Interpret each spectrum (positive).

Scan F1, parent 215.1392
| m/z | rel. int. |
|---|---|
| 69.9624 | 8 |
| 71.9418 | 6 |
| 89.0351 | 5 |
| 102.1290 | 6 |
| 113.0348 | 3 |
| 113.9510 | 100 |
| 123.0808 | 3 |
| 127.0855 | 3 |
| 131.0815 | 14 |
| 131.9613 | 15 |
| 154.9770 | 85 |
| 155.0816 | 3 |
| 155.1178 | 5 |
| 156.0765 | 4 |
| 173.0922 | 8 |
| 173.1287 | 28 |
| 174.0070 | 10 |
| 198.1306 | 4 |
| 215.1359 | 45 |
Precursor loses C2H2O to 173.1287. Fragments with one fitting formula: 131.0815 C5H11N2O2+. Elutes at 1027 s.

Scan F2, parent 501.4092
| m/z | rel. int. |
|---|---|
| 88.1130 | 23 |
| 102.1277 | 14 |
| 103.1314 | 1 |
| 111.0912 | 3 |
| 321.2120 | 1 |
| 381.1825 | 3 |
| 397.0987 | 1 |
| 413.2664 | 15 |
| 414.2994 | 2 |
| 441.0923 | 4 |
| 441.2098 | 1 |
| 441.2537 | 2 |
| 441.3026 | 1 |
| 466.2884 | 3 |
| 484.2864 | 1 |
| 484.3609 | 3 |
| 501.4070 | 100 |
Fragments with one fitting formula: 111.0912 C6H11N2+, 102.1277 C6H16N+, 88.1130 C5H14N+. Elutes at 1055 s.

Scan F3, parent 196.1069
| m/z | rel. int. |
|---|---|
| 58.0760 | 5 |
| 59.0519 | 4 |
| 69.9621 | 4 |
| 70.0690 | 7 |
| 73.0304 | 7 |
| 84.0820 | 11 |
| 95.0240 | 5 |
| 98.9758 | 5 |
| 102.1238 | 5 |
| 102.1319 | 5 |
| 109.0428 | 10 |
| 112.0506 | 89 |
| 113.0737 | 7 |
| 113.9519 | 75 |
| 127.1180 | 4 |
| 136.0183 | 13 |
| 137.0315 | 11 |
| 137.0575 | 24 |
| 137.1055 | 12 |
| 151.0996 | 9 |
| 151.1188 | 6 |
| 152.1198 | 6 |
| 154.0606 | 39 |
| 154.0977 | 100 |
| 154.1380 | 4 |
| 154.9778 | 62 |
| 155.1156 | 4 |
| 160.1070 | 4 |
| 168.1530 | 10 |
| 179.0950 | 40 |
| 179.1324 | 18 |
Precursor loses C3H6 to 154.0606. Fragments with one fitting formula: 154.0606 C6H8N3O2+. Elutes at 1091 s.

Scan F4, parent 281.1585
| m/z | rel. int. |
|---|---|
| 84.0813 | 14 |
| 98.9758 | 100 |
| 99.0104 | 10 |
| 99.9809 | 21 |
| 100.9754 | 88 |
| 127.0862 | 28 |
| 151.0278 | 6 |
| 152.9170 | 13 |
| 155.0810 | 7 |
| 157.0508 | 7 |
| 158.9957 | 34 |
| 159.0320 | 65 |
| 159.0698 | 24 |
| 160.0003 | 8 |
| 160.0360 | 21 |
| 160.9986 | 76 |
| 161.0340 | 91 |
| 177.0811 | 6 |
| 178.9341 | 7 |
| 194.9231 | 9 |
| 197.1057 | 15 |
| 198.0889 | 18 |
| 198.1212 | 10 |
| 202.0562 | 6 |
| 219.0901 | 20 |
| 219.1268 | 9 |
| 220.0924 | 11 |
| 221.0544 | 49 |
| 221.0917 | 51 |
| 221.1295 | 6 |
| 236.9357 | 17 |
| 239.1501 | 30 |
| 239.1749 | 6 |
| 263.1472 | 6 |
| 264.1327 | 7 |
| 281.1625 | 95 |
Fragments with one fitting formula: 84.0813 C5H10N+. Elutes at 1092 s.

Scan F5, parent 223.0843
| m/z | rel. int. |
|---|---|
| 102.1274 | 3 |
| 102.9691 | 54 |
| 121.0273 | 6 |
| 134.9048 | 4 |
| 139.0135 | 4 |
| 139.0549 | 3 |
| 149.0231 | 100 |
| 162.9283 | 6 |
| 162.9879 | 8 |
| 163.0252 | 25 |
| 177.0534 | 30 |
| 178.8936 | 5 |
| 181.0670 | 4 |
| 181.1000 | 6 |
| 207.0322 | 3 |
Formula candidates: C7H16N2O4P+ 0.08. Elutes at 1168 s.

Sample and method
Source: Rattus norvegicus
Sample: treatment: untrained control; sex: Male; method: RP LC-QTOF; strain: low capacity runner (LCR); material: plasma; time: 14 week of age
Project: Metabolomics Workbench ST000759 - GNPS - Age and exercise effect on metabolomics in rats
